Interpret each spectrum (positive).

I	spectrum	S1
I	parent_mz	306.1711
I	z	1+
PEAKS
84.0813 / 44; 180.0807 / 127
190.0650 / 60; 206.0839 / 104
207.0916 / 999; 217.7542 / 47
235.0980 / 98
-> Ion C18H20N5+, likely [M+H]+ of C18H19N5; structure open. Confidence 0.87. It comes off at 520 s.
Peak formulas, by exact mass: m/z 84.0813 C5H10N+; m/z 180.0807 C13H10N+; m/z 190.0650 C14H8N+; m/z 206.0839 C14H10N2+•; m/z 207.0916 C14H11N2+ loss of C4H9N3; m/z 235.0980 C14H11N4+ loss of C4H9N

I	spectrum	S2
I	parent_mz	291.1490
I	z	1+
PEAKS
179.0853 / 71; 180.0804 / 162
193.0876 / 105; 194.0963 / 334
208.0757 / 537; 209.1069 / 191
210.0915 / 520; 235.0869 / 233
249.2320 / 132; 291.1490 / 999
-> Ranked ion formulas (unconfirmed): C19H19N2O+ (71% of fragment height). Neutral losses: C4H8 to 235.0869. It comes off at 521 s.

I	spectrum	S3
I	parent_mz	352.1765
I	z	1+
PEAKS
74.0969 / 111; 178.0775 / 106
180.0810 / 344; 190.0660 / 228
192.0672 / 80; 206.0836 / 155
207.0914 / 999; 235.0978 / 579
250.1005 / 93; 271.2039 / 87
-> Tentatively CC(C)C(NCc1ccc(-c2ccccc2-c2nn[nH]n2)cc1)C(=O)O (C19H21N5O2, [M+H]+). Confidence 0.52. It comes off at 521 s.
Possible structures for C19H21N5O2 [M+H]+ (probability): CC(C)C(NCc1ccc(-c2ccccc2-c2nn[nH]n2)cc1)C(=O)O: 52%; not listed: 48%
Peak formulas, by exact mass: m/z 74.0969 C4H12N+; m/z 178.0775 C14H10+•; m/z 180.0810 C13H10N+; m/z 190.0660 C14H8N+; m/z 206.0836 C14H10N2+•; m/z 207.0914 C14H11N2+; m/z 235.0978 C14H11N4+

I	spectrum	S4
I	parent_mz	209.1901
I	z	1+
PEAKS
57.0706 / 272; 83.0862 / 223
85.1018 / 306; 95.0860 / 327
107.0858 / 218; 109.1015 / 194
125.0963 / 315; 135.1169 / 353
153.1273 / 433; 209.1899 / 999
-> Ion formula C14H25O+; adduct and structure open. Confidence 1.00. It comes off at 522 s.
Possible structures for C14H26O2 [M+H-H2O]+ (probability): 2,4,7,9-Tetramethyl-5-decyne-4,7-diol, CC(C)CC(C)(O)C#CC(C)(O)CC(C)C: 30%; not listed: 70%
Peak formulas, by exact mass: m/z 57.0706 C4H9+; m/z 83.0862 C6H11+; m/z 85.1018 C6H13+; m/z 95.0860 C7H11+; m/z 107.0858 C8H11+; m/z 109.1015 C8H13+; m/z 125.0963 C8H13O+ loss of C6H12; m/z 135.1169 C10H15+ loss of C4H10O; m/z 153.1273 C10H17O+ loss of C4H8; m/z 209.1899 C14H25O+ precursor

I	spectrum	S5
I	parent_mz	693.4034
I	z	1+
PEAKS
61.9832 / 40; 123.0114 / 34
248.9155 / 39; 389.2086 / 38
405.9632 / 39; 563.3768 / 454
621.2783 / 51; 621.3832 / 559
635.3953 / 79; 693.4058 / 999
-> Ion C32H62NaO14+, likely [M+Na]+ of C32H62O14; structure open. This ion alone may not settle the call. Confidence 0.82. It comes off at 522 s.
Peak formulas, by exact mass: m/z 563.3768 C27H56NaO10+; m/z 621.3832 C29H58NaO12+ loss of C3H4O2; m/z 693.4058 C32H62NaO14+ precursor

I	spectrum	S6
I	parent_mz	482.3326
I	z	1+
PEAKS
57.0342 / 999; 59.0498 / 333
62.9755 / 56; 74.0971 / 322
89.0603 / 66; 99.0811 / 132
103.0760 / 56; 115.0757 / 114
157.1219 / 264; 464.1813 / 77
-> Ion formula probably C23H48NO9+. This ion alone may not settle the call. Confidence 0.59. It comes off at 522 s.
Peak formulas, by exact mass: m/z 57.0342 C3H5O+; m/z 59.0498 C3H7O+; m/z 74.0971 C4H12N+; m/z 89.0603 C4H9O2+; m/z 99.0811 C6H11O+; m/z 103.0760 C5H11O2+; m/z 115.0757 C6H11O2+; m/z 157.1219 C9H17O2+

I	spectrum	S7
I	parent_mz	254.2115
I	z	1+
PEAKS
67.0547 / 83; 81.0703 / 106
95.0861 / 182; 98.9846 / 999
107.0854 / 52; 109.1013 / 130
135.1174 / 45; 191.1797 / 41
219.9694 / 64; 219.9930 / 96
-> Ion formula C15H28NO2+; adduct and structure open. This scan alone may not settle the call. Much of the strong signal is not assigned to this ion. It comes off at 523 s.

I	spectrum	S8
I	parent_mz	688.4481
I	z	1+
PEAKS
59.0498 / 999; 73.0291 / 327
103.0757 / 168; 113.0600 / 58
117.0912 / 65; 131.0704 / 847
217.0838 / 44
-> Ion C32H66NO14+, likely [M+NH4]+ of C32H62O14; structure open. Confidence 0.89. It comes off at 524 s.
Peak formulas, by exact mass: m/z 59.0498 C3H7O+; m/z 73.0291 C3H5O2+; m/z 103.0757 C5H11O2+; m/z 113.0600 C6H9O2+; m/z 117.0912 C6H13O2+; m/z 131.0704 C6H11O3+

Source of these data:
Source given for the study: environmental samples
Instrument: Q Exactive HF
Preparation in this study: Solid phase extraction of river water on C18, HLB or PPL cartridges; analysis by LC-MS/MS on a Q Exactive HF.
Material: river water dissolved organic matter
Extract: PPL solid phase extraction
Title: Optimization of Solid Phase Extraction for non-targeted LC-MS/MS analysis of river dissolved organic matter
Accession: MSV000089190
